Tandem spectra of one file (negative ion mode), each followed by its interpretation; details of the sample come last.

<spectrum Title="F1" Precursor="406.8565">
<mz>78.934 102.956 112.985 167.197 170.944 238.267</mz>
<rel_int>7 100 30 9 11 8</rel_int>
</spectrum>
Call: Likely inorganic or metal-containing ion. Retention time: 1.0 min. Collision energy 25.

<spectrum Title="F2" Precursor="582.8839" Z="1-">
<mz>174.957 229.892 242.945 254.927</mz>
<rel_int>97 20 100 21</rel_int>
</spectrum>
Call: Likely inorganic or metal-containing ion. Retention time: 1.3 min. Collision energy 25.

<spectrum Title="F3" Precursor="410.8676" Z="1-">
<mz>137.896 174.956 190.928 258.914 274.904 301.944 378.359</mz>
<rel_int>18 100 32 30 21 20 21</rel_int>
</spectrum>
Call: Likely inorganic or metal-containing ion. Retention time: 1.1 min. Collision energy 25.

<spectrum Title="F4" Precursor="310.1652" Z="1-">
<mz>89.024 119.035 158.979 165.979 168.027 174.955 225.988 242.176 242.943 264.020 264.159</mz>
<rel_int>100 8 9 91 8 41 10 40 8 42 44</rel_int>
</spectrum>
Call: Mass differences fit CH2O2 to 264.159. The spectrum may be mixed. Retention time: 1.0 min. Collision energy 25.

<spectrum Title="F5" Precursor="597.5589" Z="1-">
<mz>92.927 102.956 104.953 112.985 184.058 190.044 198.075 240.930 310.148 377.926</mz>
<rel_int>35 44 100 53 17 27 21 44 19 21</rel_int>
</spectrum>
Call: Likely inorganic or metal-containing ion. Retention time: 0.8 min. Collision energy 25.

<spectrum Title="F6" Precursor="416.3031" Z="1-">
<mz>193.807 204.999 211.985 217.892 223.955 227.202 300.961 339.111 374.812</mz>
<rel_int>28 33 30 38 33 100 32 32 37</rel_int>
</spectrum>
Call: Tentative composition C22H42NO6-. Some main peaks are unassigned, so the spectrum may be mixed. Retention time: 1.4 min. Collision energy 25.

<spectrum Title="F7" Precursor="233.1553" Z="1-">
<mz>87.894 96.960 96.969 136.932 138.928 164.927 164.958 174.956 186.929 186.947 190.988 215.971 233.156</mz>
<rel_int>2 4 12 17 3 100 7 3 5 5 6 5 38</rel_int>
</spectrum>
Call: Likely inorganic or metal-containing ion. The spectrum may be mixed. Retention time: 1.7 min. Collision energy 25.

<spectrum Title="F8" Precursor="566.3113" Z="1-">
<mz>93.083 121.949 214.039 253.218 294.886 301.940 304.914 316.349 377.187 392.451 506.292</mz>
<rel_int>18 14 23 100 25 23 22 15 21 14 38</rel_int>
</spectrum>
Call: Tentative composition C26H49NO10P-. This scan alone may not settle the call. Retention time: 1.4 min. Collision energy 25.

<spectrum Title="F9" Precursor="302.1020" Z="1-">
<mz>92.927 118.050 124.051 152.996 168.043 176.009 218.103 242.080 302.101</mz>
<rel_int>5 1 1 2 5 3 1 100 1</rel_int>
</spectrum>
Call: Likely Glycero-3-phosphocholine, C[N+](C)(C)CCOP(=O)([O-])OCC(O)CO (C8H20NO6P, [M+HCOO]-). Retention time: 0.9 min. Collision energy 25.
Candidates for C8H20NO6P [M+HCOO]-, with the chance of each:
Glycero-3-phosphocholine, C[N+](C)(C)CCOP(=O)([O-])OCC(O)CO: 0.74
other: 0.26
Peaks:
302.101 = C9H21NO8P- (precursor)
242.080 = C7H17NO6P- (C2H4O2 lost)
168.043 = C4H11NO4P- (C5H10O4 lost)

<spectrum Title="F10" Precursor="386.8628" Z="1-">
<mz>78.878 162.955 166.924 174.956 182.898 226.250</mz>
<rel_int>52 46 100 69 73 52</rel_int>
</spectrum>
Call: Likely inorganic or metal-containing ion. Retention time: 1.3 min. Collision energy 25.

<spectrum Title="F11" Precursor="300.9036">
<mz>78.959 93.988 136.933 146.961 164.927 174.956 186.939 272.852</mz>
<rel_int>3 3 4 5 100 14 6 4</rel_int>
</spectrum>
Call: Likely inorganic or metal-containing ion. Retention time: 1.6 min. Collision energy 25.

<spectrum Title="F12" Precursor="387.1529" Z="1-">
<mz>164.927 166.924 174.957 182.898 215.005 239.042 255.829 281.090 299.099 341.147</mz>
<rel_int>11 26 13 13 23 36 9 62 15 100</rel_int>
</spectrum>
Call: Tentative formulas, best first: C18H28ClN2O3S- (score 0.29, explains 64%). Mass differences fit CH2O2 to 341.147. Retention time: 1.2 min. Collision energy 25.

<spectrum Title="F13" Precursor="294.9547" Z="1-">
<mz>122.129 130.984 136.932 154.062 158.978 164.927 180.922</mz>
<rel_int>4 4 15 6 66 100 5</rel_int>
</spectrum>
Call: Likely inorganic or metal-containing ion. The spectrum may be mixed. Retention time: 1.2 min. Collision energy 25.

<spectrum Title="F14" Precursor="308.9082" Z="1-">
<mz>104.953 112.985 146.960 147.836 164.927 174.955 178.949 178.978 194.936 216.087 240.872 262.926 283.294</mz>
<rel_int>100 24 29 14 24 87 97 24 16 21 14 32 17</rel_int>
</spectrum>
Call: Likely inorganic or metal-containing ion. Retention time: 1.6 min. Collision energy 25.

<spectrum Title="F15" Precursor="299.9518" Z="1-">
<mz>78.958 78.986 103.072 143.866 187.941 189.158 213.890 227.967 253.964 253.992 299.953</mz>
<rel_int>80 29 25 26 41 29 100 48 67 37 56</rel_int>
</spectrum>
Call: Likely inorganic or metal-containing ion. Retention time: 1.2 min. Collision energy 25.

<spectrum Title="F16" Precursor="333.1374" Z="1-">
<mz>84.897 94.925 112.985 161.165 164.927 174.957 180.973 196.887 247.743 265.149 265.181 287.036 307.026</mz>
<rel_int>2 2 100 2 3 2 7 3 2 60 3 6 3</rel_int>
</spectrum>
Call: Tentative composition C13H26NaO6S-. Another ion of the same compound would help confirm this. The spectrum may be mixed. Retention time: 1.1 min. Collision energy 25.

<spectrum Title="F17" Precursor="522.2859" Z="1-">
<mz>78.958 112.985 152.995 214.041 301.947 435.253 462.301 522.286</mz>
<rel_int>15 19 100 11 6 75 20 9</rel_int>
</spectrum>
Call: The ion is C24H45NO9P-. Likely class: Glycerophospholipids. This scan alone may not settle the call. Retention time: 1.6 min. Collision energy 25.
Peaks:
522.286 = C24H45NO9P- (precursor)
435.253 = C21H40O7P- (C3H5NO2 lost)
214.041 = C9H11O4P-•
152.995 = C3H6O5P-

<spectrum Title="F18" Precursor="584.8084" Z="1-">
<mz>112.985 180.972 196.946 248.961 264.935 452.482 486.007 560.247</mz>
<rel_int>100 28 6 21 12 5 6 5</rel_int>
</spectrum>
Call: Likely inorganic or metal-containing ion. Retention time: 1.0 min. Collision energy 25.

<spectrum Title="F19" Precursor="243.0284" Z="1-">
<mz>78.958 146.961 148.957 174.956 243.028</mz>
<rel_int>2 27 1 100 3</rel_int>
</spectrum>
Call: Likely inorganic or metal-containing ion. The spectrum may be mixed. Retention time: 1.2 min. Collision energy 25.

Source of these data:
Species: Homo sapiens
MS platform: ABI Sciex 6600 TripleTOF
Study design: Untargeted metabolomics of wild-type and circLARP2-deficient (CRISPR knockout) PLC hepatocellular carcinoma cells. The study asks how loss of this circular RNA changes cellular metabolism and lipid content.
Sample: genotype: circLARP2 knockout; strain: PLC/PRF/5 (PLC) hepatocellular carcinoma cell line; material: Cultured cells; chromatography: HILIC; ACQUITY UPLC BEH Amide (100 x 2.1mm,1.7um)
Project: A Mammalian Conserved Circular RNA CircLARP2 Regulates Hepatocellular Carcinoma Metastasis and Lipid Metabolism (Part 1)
